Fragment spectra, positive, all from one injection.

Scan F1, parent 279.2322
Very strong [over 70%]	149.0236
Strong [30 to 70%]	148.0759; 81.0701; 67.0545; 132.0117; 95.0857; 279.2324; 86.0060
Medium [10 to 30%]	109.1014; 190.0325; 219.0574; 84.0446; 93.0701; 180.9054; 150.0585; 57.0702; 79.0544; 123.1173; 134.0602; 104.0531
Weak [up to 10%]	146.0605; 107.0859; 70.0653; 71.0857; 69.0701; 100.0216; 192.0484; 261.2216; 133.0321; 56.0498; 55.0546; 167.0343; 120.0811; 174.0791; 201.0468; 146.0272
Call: Composition C18H31O2+; not identified further. Much of the strong signal is not assigned to this ion. tR 37 s.

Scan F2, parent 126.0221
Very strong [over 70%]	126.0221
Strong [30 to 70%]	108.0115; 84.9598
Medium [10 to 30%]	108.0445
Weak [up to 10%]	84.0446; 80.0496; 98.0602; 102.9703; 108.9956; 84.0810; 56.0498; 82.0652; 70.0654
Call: [M+H]+ of C2H7NO3S: Taurine, NCCS(=O)(=O)O. tR 29 s.

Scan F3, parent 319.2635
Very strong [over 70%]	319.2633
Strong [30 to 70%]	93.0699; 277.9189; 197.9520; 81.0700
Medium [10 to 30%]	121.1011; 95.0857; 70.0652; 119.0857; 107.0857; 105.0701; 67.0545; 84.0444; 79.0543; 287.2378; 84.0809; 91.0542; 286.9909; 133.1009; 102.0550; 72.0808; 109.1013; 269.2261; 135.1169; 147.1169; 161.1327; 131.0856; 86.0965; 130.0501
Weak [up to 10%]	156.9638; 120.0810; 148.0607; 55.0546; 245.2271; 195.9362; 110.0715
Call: Mass differences fit CH4O to 287.2378. Small ions: 161.1327 C12H17+, 147.1169 C11H15+, 135.1169 C10H15+, 133.1009 C10H13+, 131.0856 C10H11+, 121.1011 C9H13+, 119.0857 C9H11+, 110.0715 C5H8N3+, 109.1013 C8H13+, 107.0857 C8H11+, 105.0701 C8H9+, 102.0550 C4H8NO2+, 95.0857 C7H11+, 93.0699 C7H9+, 91.0542 C7H7+, 86.0965 C5H12N+, 84.0809 C5H10N+, 84.0444 C4H6NO+, 81.0700 C6H9+, 79.0543 C6H7+, 72.0808 C4H10N+, 70.0652 C4H8N+, 67.0545 C5H7+, 55.0546 C4H7+. No formula scored well. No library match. tR 33 s.

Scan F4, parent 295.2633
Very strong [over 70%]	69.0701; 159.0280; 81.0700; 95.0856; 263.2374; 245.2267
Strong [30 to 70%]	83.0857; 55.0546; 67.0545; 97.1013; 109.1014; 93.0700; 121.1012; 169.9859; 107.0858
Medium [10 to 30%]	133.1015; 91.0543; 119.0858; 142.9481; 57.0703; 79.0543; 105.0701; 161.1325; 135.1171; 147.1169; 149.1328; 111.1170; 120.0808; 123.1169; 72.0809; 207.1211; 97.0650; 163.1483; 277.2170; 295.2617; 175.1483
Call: Mass differences fit CH4O to 263.2374. Small ions: 163.1483 C12H19+, 149.1328 C11H17+, 135.1171 C10H15+, 123.1169 C9H15+, 121.1012 C9H13+, 111.1170 C8H15+, 109.1014 C8H13+, 107.0858 C8H11+, 97.1013 C7H13+, 97.0650 C6H9O+, 95.0856 C7H11+, 93.0700 C7H9+, 91.0543 C7H7+, 83.0857 C6H11+, 81.0700 C6H9+, 79.0543 C6H7+, 72.0809 C4H10N+, 69.0701 C5H9+, 67.0545 C5H7+, 57.0703 C4H9+, 55.0546 C4H7+. No formula scored well. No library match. tR 27 s.

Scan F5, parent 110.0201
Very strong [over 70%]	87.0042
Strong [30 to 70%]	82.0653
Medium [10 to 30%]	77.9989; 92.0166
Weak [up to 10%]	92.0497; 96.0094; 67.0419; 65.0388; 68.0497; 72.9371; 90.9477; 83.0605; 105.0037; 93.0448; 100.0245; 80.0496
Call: Small ions: 65.0388 C5H5+. No formula scored well. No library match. tR 32 s.

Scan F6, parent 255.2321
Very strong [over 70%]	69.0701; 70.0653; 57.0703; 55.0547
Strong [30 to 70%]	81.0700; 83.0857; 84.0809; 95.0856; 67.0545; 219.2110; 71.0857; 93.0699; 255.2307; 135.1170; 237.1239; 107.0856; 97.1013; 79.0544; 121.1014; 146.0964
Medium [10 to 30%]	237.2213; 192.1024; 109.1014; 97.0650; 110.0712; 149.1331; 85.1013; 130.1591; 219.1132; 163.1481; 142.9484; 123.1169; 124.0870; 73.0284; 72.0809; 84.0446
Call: Mass differences fit H2O to 237.2213, 2 H2O to 219.2110. Small ions: 123.1169 C9H15+, 109.1014 C8H13+, 97.1013 C7H13+, 97.0650 C6H9O+, 95.0856 C7H11+, 85.1013 C6H13+, 83.0857 C6H11+, 81.0700 C6H9+, 73.0284 C3H5O2+, 71.0857 C5H11+, 69.0701 C5H9+, 67.0545 C5H7+, 57.0703 C4H9+, 55.0547 C4H7+. No formula scored well. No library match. tR 29 s.

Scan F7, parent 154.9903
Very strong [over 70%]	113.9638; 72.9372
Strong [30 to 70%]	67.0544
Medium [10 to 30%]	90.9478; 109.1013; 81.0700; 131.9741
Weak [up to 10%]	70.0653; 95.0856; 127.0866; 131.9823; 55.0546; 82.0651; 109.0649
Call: Reads as iron adduct ion (FeC4H7N2O+). Confidence 0.91. tR 33 s.

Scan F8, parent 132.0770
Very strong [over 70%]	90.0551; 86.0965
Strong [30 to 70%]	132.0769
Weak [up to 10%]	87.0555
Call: Likely Creatine, CN(CC(=O)O)C(=N)N (C4H9N3O2, [M+H]+). Class: Carboxylic acids and derivatives. Confidence 0.88. tR 37 s.
Possible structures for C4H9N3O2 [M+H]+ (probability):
- Creatine, CN(CC(=O)O)C(=N)N (0.88)
- not listed (0.12)
Fragment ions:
- 87.0555 C3H7N2O+ loss of CH3NO
- 90.0551 C3H8NO2+ loss of CH2N2
- 132.0769 C4H10N3O2+ precursor

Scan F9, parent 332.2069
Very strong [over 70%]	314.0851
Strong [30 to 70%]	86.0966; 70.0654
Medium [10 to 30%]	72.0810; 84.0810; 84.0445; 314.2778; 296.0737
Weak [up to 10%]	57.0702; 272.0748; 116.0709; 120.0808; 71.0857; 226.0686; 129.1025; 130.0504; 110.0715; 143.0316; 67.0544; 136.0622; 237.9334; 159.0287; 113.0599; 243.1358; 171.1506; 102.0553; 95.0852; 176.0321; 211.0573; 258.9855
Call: Ion C16H30NO6+, likely [M+H]+ of C16H29NO6; structure open. Confidence 0.79. tR 32 s.
Possible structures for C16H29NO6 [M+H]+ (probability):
- 3-hydroxyundecanoyl glutamic acid, CCCCCCCCC(O)CC(=O)NC(CCC(=O)O)C(=O)O (in silico) (0.16)
- not listed (0.84)
Fragment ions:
- 57.0702 C4H9+
- 67.0544 C5H7+
- 70.0654 C4H8N+
- 71.0857 C5H11+
- 72.0810 C4H10N+
- 84.0445 C4H6NO+
- 84.0810 C5H10N+
- 86.0966 C5H12N+
- 95.0852 C7H11+
- 102.0553 C4H8NO2+
- 113.0599 C6H9O2+
- 116.0709 C5H10NO2+
- 120.0808 C8H10N+
- 130.0504 C5H8NO3+
- 159.0287 C6H7O5+ loss of C10H23NO

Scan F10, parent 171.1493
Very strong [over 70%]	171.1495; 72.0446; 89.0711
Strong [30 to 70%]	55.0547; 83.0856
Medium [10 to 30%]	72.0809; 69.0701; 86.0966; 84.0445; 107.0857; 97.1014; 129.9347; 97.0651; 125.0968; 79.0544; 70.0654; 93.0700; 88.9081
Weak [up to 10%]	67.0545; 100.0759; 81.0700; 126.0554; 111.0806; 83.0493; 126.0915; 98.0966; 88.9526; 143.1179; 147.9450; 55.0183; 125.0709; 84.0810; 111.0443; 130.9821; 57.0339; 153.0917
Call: Tentative composition C9H19N2O+. Confidence 0.64. tR 29 s.
Possible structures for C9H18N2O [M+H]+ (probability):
- 3-Cyclohexyl-1,1-dimethylurea, CN(C)C(=O)NC1CCCCC1 (0.41)
- not listed (0.59)
Fragment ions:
- 55.0183 C3H3O+ loss of C6H16N2
- 55.0547 C4H7+ loss of C5H12N2O
- 57.0339 C3H5O+ loss of C6H14N2
- 67.0545 C5H7+ loss of C4H12N2O
- 69.0701 C5H9+ loss of C4H10N2O
- 70.0654 C4H8N+ loss of C5H11NO
- 72.0446 C3H6NO+ loss of C6H13N
- 72.0809 C4H10N+ loss of C5H9NO
- 79.0544 C6H7+ loss of C3H12N2O
- 81.0700 C6H9+ loss of C3H10N2O
- 83.0493 C5H7O+ loss of C4H12N2
- 83.0856 C6H11+ loss of C3H8N2O
- 84.0445 C4H6NO+ loss of C5H13N
- 84.0810 C5H10N+ loss of C4H9NO
- 86.0966 C5H12N+ loss of C4H7NO
- 89.0711 C3H9N2O+ loss of C6H10
- 93.0700 C7H9+ loss of C2H10N2O
- 97.0651 C6H9O+ loss of C3H10N2
- 97.1014 C7H13+ loss of C2H6N2O
- 98.0966 C6H12N+ loss of C3H7NO
- 100.0759 C5H10NO+ loss of C4H9N
- 107.0857 C8H11+ loss of CH8N2O
- 111.0806 C7H11O+ loss of C2H8N2
- 125.0968 C8H13O+ loss of CH6N2
- 126.0915 C7H12NO+ loss of C2H7N
- 143.1179 C7H15N2O+ loss of C2H4
- 171.1495 C9H19N2O+ precursor

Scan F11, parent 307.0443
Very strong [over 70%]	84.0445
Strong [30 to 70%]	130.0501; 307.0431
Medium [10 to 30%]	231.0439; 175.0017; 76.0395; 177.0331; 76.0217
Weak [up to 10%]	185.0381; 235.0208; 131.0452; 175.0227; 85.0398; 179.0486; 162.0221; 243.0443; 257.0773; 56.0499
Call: Tentative composition C10H12KN4O5+. Another ion of the same compound would help confirm this. Confidence 0.58. tR 28 s.
Fragment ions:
- 56.0499 C3H6N+
- 76.0395 C2H6NO2+
- 84.0445 C4H6NO+
- 85.0398 C3H5N2O+
- 130.0501 C5H8NO3+ loss of C5H4KN3O2
- 131.0452 C4H7N2O3+ loss of C6H5KN2O2
- 175.0017 C5H4KN4O+ loss of C5H8O4
- 307.0431 C10H12KN4O5+ precursor

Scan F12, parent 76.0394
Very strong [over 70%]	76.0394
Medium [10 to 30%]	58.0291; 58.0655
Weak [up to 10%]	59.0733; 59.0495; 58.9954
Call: Ion C2H6NO2+, likely [M+H]+ of C2H5NO2; structure open. Class: Carboxylic acids and derivatives. Confidence 0.99. tR 32 s.
Possible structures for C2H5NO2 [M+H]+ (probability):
- Glycine, NCC(=O)O (0.43)
- 2-hydroxyacetamide, NC(=O)CO (0.03)
- not listed (0.54)
Fragment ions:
- 58.0291 C2H4NO+ loss of H2O
- 76.0394 C2H6NO2+ precursor

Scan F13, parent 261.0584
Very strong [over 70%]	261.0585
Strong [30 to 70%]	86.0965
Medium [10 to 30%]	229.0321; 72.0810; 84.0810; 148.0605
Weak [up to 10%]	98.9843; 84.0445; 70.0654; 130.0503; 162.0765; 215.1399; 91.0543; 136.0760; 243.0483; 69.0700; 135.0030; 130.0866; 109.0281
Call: Mass differences fit CH4O to 229.0321. Small ions: 130.0503 C5H8NO3+, 91.0543 C7H7+, 84.0445 C4H6NO+, 70.0654 C4H8N+. No formula scored well. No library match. tR 26 s.

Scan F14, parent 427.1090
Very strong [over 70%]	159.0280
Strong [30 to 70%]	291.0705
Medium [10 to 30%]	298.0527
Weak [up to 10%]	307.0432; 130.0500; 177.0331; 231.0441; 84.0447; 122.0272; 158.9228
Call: Small ions: 130.0500 C5H8NO3+, 84.0447 C4H6NO+. No formula scored well. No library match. tR 28 s.

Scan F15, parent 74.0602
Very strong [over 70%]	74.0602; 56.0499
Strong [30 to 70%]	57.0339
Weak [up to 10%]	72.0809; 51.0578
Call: Ion C3H8NO+, likely [M+H]+ of C3H7NO; structure open. Confidence 0.91. tR 26 s.
Possible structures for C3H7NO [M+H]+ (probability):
- Aminoacetone, CC(=O)CN (0.32)
- not listed (0.68)
Fragment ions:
- 56.0499 C3H6N+ loss of H2O
- 57.0339 C3H5O+ loss of NH3
- 74.0602 C3H8NO+ precursor

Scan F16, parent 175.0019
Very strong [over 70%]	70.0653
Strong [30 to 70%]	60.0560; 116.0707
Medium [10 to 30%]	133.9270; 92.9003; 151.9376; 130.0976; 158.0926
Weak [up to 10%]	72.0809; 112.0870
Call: No formula scored well. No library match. tR 32 s.

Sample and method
Sample origin: Mus musculus
MS platform: Q Exactive
Treatment: Trypanosoma cruzi infection
Setting: 2.5 cm from anus
Health: Chagas disease
Material: large intestine tissue
Time: 12 days post infection
Method: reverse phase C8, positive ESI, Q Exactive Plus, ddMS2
Study: Mice GIMap Large-Intestine Positive
